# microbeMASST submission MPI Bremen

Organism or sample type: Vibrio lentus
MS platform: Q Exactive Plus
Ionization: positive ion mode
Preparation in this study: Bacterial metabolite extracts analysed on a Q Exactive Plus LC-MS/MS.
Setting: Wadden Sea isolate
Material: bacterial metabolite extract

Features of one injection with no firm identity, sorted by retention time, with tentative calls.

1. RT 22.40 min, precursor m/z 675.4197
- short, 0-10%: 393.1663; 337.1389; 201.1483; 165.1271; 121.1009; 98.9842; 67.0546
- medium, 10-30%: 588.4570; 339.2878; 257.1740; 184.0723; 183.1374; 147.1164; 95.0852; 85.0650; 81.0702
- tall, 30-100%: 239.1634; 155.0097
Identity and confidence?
Fragments with one fitting formula: 165.1271 C11H17O+, 147.1164 C11H15+, 121.1009 C9H13+, 95.0852 C7H11+, 85.0650 C5H9O+, 81.0702 C6H9+, 67.0546 C5H7+. Ranked ion formulas (unconfirmed): C35H64O10P+ (94% of fragment height).

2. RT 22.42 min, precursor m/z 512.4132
- short, 0-10%: 177.1118 [C8H17O4+]; 55.0548 [C4H7+]
- medium, 10-30%: 145.1217 [C8H17O2+]; 101.0962 [C6H13O+]; 57.0704 [C4H9+]
- tall, 30-100%: 133.0854 [C6H13O3+]; 89.0599 [C4H9O2+]; 71.0859 [C5H11+]
What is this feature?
[M+NH4]+ of C26H54O8; probably Dodecylheptaglycol, CCCCCCCCCCCCOCCOCCOCCOCCOCCOCCOCCO or a near isomer. Class: Organooxygen compounds.
Structure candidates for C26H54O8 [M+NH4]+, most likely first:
- 71% Dodecylheptaglycol, CCCCCCCCCCCCOCCOCCOCCOCCOCCOCCOCCO
- 29% other

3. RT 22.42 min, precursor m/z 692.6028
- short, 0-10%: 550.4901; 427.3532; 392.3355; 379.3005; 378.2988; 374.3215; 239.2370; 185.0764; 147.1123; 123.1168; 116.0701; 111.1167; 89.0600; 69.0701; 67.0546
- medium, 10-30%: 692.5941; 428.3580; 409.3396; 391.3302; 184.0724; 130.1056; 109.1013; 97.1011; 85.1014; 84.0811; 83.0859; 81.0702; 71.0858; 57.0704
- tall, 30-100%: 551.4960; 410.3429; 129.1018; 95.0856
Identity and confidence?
Fragments with one fitting formula: 147.1123 C6H15N2O2+, 129.1018 C6H13N2O+, 123.1168 C9H15+, 116.0701 C5H10NO2+, 111.1167 C8H15+, 109.1013 C8H13+, 97.1011 C7H13+, 95.0856 C7H11+, 89.0600 C4H9O2+, 85.1014 C6H13+, 84.0811 C5H10N+, 83.0859 C6H11+, 81.0702 C6H9+, 71.0858 C5H11+, 69.0701 C5H9+, 57.0704 C4H9+. Often a marker: 84.0811 (lysine or pipecolate immonium); isomers are possible.

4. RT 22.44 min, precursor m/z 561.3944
- short, 0-10%: 320.2256; 251.2363 [C17H31O+]; 237.2192 [C14H30NaO+]; 219.2101 [C16H27+]; 163.1479 [C12H19+]; 149.1321 [C11H17+]; 139.1107 [C9H15O+]; 137.1321 [C10H17+]; 135.1163 [C10H15+]; 123.1165 [C9H15+]; 121.1009 [C9H13+]; 111.1166 [C8H15+]; 109.1010 [C8H13+]; 107.0855 [C8H11+]; 99.0804 [C6H11O+]; 97.1012 [C7H13+]; 93.0699 [C7H9+]; 85.0650 [C5H9O+]; 83.0857 [C6H11+]; 79.0544 [C6H7+]; 71.0861 [C5H11+]; 67.0546 [C5H7+]; 57.0703 [C4H9+]; 55.0548 [C4H7+]
- medium, 10-30%: 95.0856 [C7H11+]; 81.0701 [C6H9+]; 69.0703 [C5H9+]
- tall, 30-100%: 561.3951 [C28H58NaO9+ (precursor)]
What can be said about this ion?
Tentatively Octaethylene glycol monododecyl ether, CCCCCCCCCCCCOCCOCCOCCOCCOCCOCCOCCOCCO or a related isomer (C28H58O9, [M+Na]+). Class: Organooxygen compounds. Another ion of the same compound would help confirm this.

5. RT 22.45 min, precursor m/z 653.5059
- short, 0-10%: 411.2850 [C22H39N2O5+]; 393.2742 [C22H37N2O4+]; 324.2537 [C19H34NO3+]; 296.2567; 276.9213; 236.9428; 233.2257 [C17H29+]; 142.9478; 129.1027 [C6H13N2O+]; 123.1167 [C9H15+]; 115.0865 [C5H11N2O+]; 98.0228 [C4H4NO2+]; 97.1011 [C7H13+]; 88.0395 [C3H6NO2+]; 83.0856 [C6H11+]; 81.0699 [C6H9+]; 69.0703 [C5H9+]; 57.0705 [C4H9+]; 55.0453
- medium, 10-30%: 395.2870; 308.2556; 306.2404; 251.2362 [C17H31O+]; 249.2210 [C17H29O+]; 95.0856 [C7H11+]; 60.0448 [C2H6NO+]
- tall, 30-100%: 280.2629 [C18H34NO+]; 278.2464 [C18H32NO+]; 145.0601 [C5H9N2O3+]; 106.0499 [C3H8NO3+]
Best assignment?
Tentatively CCCCCC=CCCCCCCCC(=O)OC(CCCCCCCC)CCCCCCCC(=O)NCC(=O)NC(CO)C(=O)O or a related isomer (C37H68N2O7, [M+H]+). Class: Carboxylic acids and derivatives.
Structure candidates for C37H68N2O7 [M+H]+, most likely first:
- 25% CC(C)CCCCCCCC=CCCC(=O)OC(CCCCCCCCCCCC(C)C)CC(=O)NCC(=O)NC(CO)C(=O)O
- 12% CCCCCC=CCCCCCCCC(=O)OC(CCCCCCCC)CCCCCCCC(=O)NCC(=O)NC(CO)C(=O)O
- 63% other

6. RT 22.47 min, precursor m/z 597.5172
- short, 0-10%: 369.3111 [C21H41N2O3+]; 355.2933; 352.2822; 337.2832 [C20H37N2O2+]; 333.2892; 319.2723; 252.2318 [C16H30NO+]; 223.2049 [C15H27O+]; 209.1892 [C14H25O+]; 133.0605 [C4H9N2O3+]; 116.0705 [C5H10NO2+]; 88.0395 [C3H6NO2+]; 67.0611
- medium, 10-30%: 351.2990 [C21H39N2O2+]; 145.0600 [C5H9N2O3+]; 70.0655 [C4H8N+]
- tall, 30-100%: 115.0864 [C5H11N2O+]
Annotation?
C35H69N2O5+; most likely C35H68N2O5 as [M+H]+. No structure assigned. Class: Carboxylic acids and derivatives.
Structure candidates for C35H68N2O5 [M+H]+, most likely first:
- 10% CCCCCCCCCCCCC(CC(=O)NC(CCCN)C(=O)O)OC(=O)CCCCCCCCCCCC(C)C (in silico)
- 5% CC(C)CCCCCCCCCCCC(=O)OC(CCCCCCCCCC(C)C)CC(=O)NC(CCCN)C(=O)O (in silico)
- 3% CCCCCCCCCCCCCCC(=O)OC(CCCCCCC)CCCCCCC(=O)NC(CCCN)C(=O)O
- 3% 5-amino-2-(9-undecanoyloxynonadecanoylamino)pentanoic acid, CCCCCCCCCCC(=O)OC(CCCCCCCCCC)CCCCCCCC(=O)NC(CCCN)C(=O)O
- 79% other

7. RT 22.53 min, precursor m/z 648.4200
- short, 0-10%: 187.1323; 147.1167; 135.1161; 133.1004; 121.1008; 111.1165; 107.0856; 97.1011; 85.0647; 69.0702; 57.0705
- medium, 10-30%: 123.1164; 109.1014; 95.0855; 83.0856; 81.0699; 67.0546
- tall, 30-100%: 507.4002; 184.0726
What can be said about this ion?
Fragments with one fitting formula: 135.1161 C10H15+, 123.1164 C9H15+, 121.1008 C9H13+, 109.1014 C8H13+, 97.1011 C7H13+, 95.0855 C7H11+, 85.0647 C5H9O+, 83.0856 C6H11+, 81.0699 C6H9+, 69.0702 C5H9+, 67.0546 C5H7+.

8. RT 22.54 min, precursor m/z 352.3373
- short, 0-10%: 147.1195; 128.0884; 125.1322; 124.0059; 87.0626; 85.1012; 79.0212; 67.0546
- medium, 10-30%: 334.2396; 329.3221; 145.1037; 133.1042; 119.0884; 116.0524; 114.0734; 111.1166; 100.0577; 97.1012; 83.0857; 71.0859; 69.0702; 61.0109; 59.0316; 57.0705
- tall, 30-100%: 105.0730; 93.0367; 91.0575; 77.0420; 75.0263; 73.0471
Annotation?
Fragments with one fitting formula: 111.1166 C8H15+, 97.1012 C7H13+, 85.1012 C6H13+, 83.0857 C6H11+, 71.0859 C5H11+, 69.0702 C5H9+, 67.0546 C5H7+.

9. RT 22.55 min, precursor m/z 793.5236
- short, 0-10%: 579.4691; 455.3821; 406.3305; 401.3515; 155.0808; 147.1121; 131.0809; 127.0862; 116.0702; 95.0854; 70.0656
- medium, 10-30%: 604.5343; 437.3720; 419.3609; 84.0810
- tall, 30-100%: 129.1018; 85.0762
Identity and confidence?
Fragments with one fitting formula: 147.1121 C6H15N2O2+, 131.0809 C5H11N2O2+, 129.1018 C6H13N2O+, 127.0862 C6H11N2O+, 116.0702 C5H10NO2+, 95.0854 C7H11+, 85.0762 C4H9N2+, 84.0810 C5H10N+. Often a marker: 84.0810 (lysine or pipecolate immonium); isomers are possible.

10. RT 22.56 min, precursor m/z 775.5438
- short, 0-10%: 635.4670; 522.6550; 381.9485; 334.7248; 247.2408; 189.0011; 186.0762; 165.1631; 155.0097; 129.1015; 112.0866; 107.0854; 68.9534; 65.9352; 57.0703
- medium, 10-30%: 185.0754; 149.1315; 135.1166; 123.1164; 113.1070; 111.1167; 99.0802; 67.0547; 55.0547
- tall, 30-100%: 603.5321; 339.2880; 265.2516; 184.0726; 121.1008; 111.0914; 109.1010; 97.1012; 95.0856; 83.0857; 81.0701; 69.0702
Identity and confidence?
Fragments with one fitting formula: 165.1631 C12H21+, 135.1166 C10H15+, 123.1164 C9H15+, 121.1008 C9H13+, 113.1070 C6H13N2+, 112.0866 C5H10N3+, 111.1167 C8H15+, 111.0914 C6H11N2+, 109.1010 C8H13+, 107.0854 C8H11+, 99.0802 C6H11O+, 97.1012 C7H13+, 95.0856 C7H11+, 83.0857 C6H11+, 81.0701 C6H9+, 69.0702 C5H9+, 67.0547 C5H7+, 57.0703 C4H9+, 55.0547 C4H7+.

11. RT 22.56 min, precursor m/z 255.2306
- short, 0-10%: 237.2208 [C16H29O+ (H2O lost)]; 213.0361; 181.1576 [C12H21O+ (C4H10O lost)]; 177.1634 [C13H21+ (C3H10O2 lost)]; 167.1428 [C11H19O+ (C5H12O lost)]; 113.0962 [C7H13O+]; 111.0803 [C7H11O+]; 93.0701 [C7H9+]; 71.0496 [C4H7O+]; 67.0547 [C5H7+]
- medium, 10-30%: 163.1474; 153.1266 [C10H17O+]; 149.1322; 139.1113 [C9H15O+]; 135.1157 [C10H15+]; 125.0957 [C8H13O+]; 123.1165 [C9H15+]; 121.1011 [C9H13+]; 111.1168 [C8H15+]; 107.0851 [C8H11+]; 97.0647 [C6H9O+]; 85.1013 [C6H13+]; 81.0702 [C6H9+]; 55.0547 [C4H7+]
- tall, 30-100%: 219.2098 [C16H27+ (2 H2O lost)]; 109.1013 [C8H13+]; 98.9841; 97.1014 [C7H13+]; 95.0856 [C7H11+]; 83.0857 [C6H11+]; 71.0858 [C5H11+]; 69.0704 [C5H9+]; 57.0705 [C4H9+]
Annotation?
Ion formula C16H31O2+; adduct and structure open. Class: Fatty Acyls.

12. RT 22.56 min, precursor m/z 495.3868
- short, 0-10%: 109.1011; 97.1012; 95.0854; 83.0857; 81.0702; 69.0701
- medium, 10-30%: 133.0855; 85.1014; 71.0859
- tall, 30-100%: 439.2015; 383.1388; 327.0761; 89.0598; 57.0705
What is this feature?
Ion formula C26H55O8+; adduct and structure open. A better scan would help confirm this. Some main peaks are unassigned, so the spectrum may be mixed.

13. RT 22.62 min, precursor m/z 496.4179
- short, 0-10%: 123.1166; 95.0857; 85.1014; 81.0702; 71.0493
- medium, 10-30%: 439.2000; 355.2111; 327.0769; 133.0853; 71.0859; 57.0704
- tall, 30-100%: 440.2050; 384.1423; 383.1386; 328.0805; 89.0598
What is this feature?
Ion formula probably C26H58NO7+. Some main peaks are unassigned, so the spectrum may be mixed.

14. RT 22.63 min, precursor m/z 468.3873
- short, 0-10%: 177.1117; 145.1217 [C8H17O2+]; 109.1010 [C8H13+]; 73.0649 [C4H9O+]
- medium, 10-30%: 85.1013 [C6H13+]; 71.0859 [C5H11+]; 57.0704 [C4H9+]
- tall, 30-100%: 133.0854; 89.0599
Annotation?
Tentatively Hexaethylene glycol monododecyl ether, CCCCCCCCCCCCOCCOCCOCCOCCOCCOCCO or a related isomer (C24H50O7, [M+NH4]+).
Structure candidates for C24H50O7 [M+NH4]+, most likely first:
- 56% Hexaethylene glycol monododecyl ether, CCCCCCCCCCCCOCCOCCOCCOCCOCCOCCO
- 44% other

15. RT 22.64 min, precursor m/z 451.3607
- short, 0-10%: 97.1011 [C7H13+]; 83.0856 [C6H11+]; 73.0648 [C4H9O+]; 69.0702 [C5H9+]; 67.0545 [C5H7+]
- medium, 10-30%: 109.1009 [C8H13+]; 85.1015 [C6H13+]; 81.0701 [C6H9+]; 71.0859 [C5H11+]
- tall, 30-100%: 133.0854; 95.0855 [C7H11+]; 89.0599; 57.0705 [C4H9+]
Annotation?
Tentatively Hexaethylene glycol monododecyl ether, CCCCCCCCCCCCOCCOCCOCCOCCOCCOCCO or a related isomer (C24H50O7, [M+H]+). Class: Organooxygen compounds.
Structure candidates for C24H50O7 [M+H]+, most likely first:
- 53% Hexaethylene glycol monododecyl ether, CCCCCCCCCCCCOCCOCCOCCOCCOCCOCCO
- 47% other

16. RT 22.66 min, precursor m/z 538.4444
- short, 0-10%: 252.2311 [C16H30NO+]; 223.2055 [C15H27O+]; 209.1892 [C14H25O+]; 191.1786 [C14H23+]; 123.1165 [C9H15+]; 111.1167 [C8H15+]; 107.0855 [C8H11+]; 97.1012 [C7H13+]; 93.0698 [C7H9+]; 81.0700 [C6H9+]; 71.0858 [C5H11+]; 69.0703 [C5H9+]; 67.0546 [C5H7+]; 57.0704 [C4H9+]
- medium, 10-30%: 298.2358; 284.2208 [C16H30NO3+]; 205.1937; 149.1319 [C11H17+]; 135.1163 [C10H15+]; 121.1009 [C9H13+]; 109.1010 [C8H13+]; 95.0856 [C7H11+]; 83.0856 [C6H11+]
- tall, 30-100%: 76.0396 [C2H6NO2+]
Annotation?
Tentatively CCCCCC=CCCCCCCCC(=O)OC(CCCCCCC)CCCCCCC(=O)NCC(=O)O or a related isomer (C32H59NO5, [M+H]+). Class: Carboxylic acids and derivatives.
